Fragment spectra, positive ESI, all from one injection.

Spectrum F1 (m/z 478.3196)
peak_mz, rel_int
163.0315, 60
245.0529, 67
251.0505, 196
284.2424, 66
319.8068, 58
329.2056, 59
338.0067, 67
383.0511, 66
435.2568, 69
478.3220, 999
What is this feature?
Best ion formula, uncertain: C33H40N3+. This scan alone may not settle the call. RT = 6.7 min

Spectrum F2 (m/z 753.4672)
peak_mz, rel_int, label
198.9755, 999, C5H5NaO5P+
199.9769, 109, 
216.9814, 114, 
475.2384, 113, 
497.2344, 104, 
537.4866, 154, 
538.4924, 89, 
565.5365, 107, 
579.5404, 85, C37H71O4+
753.4718, 471, C39H71NaO10P+ (precursor)
What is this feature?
Best ion formula, uncertain: C39H71NaO10P+. RT = 10.8 min

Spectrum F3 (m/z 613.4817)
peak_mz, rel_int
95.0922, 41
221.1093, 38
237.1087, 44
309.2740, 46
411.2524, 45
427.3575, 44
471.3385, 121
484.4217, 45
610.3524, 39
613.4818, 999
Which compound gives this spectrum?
Best ion formula, uncertain: C37H66NaO5+. This ion alone may not settle the call. RT = 9.9 min

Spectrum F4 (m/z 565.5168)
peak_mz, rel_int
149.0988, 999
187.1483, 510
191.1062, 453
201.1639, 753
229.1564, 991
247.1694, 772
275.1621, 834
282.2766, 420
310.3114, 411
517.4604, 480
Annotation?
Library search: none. No formula scored well. RT = 9.8 min

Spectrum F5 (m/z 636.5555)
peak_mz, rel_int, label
109.1056, 76, 
149.0989, 91, 
165.0917, 999, C10H13O2+
166.0931, 109, 
180.1092, 128, 
211.0965, 171, C11H15O4+
351.1792, 95, 
517.4586, 142, C34H61O3+
577.4818, 102, C36H65O5+ (loss of C3H9N)
634.1290, 91, 
Best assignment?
Best ion formula, uncertain: C39H74NO5+. Estimated probability 0.58. RT = 10.6 min

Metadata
Organism or sample type: Bacillus subtilis
Mass spectrometer: maXis
Run details: genotype: morphotype S; strain: EA-CB0015
Data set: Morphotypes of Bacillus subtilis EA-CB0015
